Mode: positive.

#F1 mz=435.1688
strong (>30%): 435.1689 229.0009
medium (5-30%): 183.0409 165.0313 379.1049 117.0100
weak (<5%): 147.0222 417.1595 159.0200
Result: Likely formula C19H32O7P2 ([M+H]+, ion C19H33O7P2+). Elutes at 112 s.

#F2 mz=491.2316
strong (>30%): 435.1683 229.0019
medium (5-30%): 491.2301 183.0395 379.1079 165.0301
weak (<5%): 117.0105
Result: Tentative composition C23H41O7P2+. Elutes at 113 s.
Peak formulas, by exact mass: m/z 491.2301 C23H41O7P2+ (precursor) | m/z 435.1683 C19H33O7P2+ | m/z 379.1079 C15H25O7P2+ | m/z 229.0019 C5H11O6P2+ | m/z 165.0301 C5H10O4P+

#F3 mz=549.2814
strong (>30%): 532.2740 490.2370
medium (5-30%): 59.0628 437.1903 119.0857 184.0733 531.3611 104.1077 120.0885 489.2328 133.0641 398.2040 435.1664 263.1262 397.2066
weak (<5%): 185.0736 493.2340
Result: Fragments with one fitting formula: 119.0857 C9H11+, 104.1077 C5H14NO+. Elutes at 113 s.

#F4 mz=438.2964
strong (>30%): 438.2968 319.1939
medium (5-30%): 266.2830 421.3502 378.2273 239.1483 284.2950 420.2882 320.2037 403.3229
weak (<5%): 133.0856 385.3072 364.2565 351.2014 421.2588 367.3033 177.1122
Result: The ion is C21H45NO6P+. This scan alone may not settle the call. Elutes at 114 s.

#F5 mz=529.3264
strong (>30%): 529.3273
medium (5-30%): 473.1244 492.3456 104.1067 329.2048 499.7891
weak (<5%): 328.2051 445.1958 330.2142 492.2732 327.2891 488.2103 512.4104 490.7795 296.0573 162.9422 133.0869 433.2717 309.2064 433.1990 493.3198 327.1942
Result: Fragments with one fitting formula: 104.1067 C5H14NO+. Possible markers: 104.1067 (choline). Elutes at 115 s.

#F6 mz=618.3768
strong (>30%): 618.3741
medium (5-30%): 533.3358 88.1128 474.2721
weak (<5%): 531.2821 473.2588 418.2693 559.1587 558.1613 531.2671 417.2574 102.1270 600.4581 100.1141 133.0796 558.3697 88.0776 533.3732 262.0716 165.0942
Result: Fragments with one fitting formula: 102.1270 C6H16N+, 88.1128 C5H14N+. Elutes at 116 s.

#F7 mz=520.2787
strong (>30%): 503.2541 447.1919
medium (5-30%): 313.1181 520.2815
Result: Precursor loses NH3 to 503.2541. Ranked ion formulas (unconfirmed): C30H38N3O5+ 0.73. If C30H38N3O5+: fragment formulas: 503.2541 C30H35N2O5+, 447.1919 C26H27N2O5+, 313.1181 C17H17N2O4+. Elutes at 117 s.

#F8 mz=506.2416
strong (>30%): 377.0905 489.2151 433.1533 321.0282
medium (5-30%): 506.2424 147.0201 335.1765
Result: Likely formula C23H38O7P2 ([M+NH4]+, ion C23H42NO7P2+). Elutes at 122 s.
Candidates for C23H38O7P2 [M+NH4]+, with the chance of each: CC(C)(C)c1cc(C(C)(C)C)c(OP2OCC3(CO2)COP(=O)(O)OC3)c(C(C)(C)C)c1 (in silico) (18%) | not listed (82%)
Peak formulas, by exact mass: m/z 506.2424 C23H42NO7P2+ (precursor) | m/z 489.2151 C23H39O7P2+ | m/z 433.1533 C19H31O7P2+ | m/z 377.0905 C15H23O7P2+ | m/z 321.0282 C11H15O7P2+ | m/z 147.0201 C5H8O3P+

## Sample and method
Organism or sample type: Homo sapiens
Treatment: rest
Clinical group: scleroderma, high risk, borderline pulmonary pressures
Method: reversed-phase LC-MS, positive mode, QTOF
Material: plasma
Title: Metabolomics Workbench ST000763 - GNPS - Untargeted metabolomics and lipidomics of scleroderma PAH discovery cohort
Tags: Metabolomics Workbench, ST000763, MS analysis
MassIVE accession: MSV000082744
